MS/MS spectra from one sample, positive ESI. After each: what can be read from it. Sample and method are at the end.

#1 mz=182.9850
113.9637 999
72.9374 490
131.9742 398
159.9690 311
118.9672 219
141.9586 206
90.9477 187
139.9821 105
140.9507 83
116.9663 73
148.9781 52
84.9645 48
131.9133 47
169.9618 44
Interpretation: Likely inorganic or metal-containing ion. Observed at 0.0 min.

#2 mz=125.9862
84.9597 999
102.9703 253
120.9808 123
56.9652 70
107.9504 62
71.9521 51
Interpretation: Probably not a sample metabolite as such: calcium adduct ion, CaC3H4NO2+. Observed at 0.1 min.

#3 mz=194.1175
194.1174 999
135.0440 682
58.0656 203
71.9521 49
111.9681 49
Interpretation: [M]+ of C11H16NO2; a weak lead is (4-carboxyphenyl)methyl-trimethylazanium, C[N+](C)(C)Cc1ccc(C(=O)O)cc1 or something close to it. Observed at 0.1 min.
Structure candidates for C11H16NO2 [M]+, most likely first: (4-carboxyphenyl)methyl-trimethylazanium, C[N+](C)(C)Cc1ccc(C(=O)O)cc1 (0.35) | (3-carboxyphenyl)methyl-trimethylazanium, C[N+](C)(C)Cc1cccc(C(=O)O)c1 (0.06) | not listed (0.59)
Annotated peaks: 194.1174 = C11H16NO2+ precursor | 135.0440 = C8H7O2+ (C3H9N lost) | 58.0656 = C3H8N+

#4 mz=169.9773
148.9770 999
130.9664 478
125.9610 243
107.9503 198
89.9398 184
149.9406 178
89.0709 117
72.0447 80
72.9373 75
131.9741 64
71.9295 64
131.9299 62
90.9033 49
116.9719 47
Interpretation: Likely inorganic or metal-containing ion. Observed at 0.1 min.

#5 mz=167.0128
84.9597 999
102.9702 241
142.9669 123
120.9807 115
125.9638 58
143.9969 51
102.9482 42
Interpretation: Likely inorganic or metal-containing ion. Observed at 0.1 min.

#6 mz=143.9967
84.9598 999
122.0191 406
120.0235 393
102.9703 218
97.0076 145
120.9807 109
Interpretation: Likely inorganic or metal-containing ion. A better scan would help confirm this. Observed at 0.1 min.

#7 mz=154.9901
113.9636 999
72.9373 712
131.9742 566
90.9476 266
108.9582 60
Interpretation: Likely inorganic or metal-containing ion. Observed at 0.1 min.

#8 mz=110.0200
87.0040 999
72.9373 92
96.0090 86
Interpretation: Probably not a sample metabolite as such: magnesium adduct ion, MgC2H4N3O+. A better scan would help confirm this. Observed at 0.2 min.

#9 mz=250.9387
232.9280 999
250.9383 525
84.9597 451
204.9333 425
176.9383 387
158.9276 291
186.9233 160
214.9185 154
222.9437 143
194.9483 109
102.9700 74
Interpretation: Likely inorganic or metal-containing ion. Observed at 0.2 min.

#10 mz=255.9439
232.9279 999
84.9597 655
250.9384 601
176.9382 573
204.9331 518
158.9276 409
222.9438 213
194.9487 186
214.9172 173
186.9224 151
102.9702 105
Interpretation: Likely inorganic or metal-containing ion. Observed at 0.2 min.

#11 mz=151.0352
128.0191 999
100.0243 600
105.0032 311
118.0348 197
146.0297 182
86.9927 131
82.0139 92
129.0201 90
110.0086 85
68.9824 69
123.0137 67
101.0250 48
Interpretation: Probably not a sample metabolite as such: magnesium adduct ion, MgC5H7N2O2+. Observed at 0.2 min.

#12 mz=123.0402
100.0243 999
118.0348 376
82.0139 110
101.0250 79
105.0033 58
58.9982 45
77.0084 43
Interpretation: Probably not a sample metabolite as such: magnesium adduct ion, MgC4H7N2O+. Observed at 0.2 min.

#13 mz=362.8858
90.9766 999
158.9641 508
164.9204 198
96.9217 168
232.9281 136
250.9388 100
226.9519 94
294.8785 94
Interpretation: Likely inorganic or metal-containing ion. Observed at 0.2 min.

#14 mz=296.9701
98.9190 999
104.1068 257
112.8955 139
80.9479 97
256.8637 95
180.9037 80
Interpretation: Likely inorganic or metal-containing ion. A better scan would help confirm this. Observed at 0.2 min.

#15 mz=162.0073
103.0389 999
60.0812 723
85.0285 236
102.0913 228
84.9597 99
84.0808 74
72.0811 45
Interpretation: Likely inorganic or metal-containing ion. A better scan would help confirm this. Observed at 0.2 min.

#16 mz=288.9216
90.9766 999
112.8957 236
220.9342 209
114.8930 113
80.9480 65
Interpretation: Likely inorganic or metal-containing ion. Observed at 0.2 min.

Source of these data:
Organism: Homo sapiens
MS platform: Q Exactive
Study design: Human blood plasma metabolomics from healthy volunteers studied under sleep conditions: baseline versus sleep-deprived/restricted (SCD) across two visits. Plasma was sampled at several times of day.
Extract: methanol-water (4:1)
Material: blood plasma
Sampling clock time: 17:20
Clinical group: sleep deprivation
Time: Visit1
Method: C18 positive mode Q Exactive
Dataset: ONR Primary - Human-Plasma
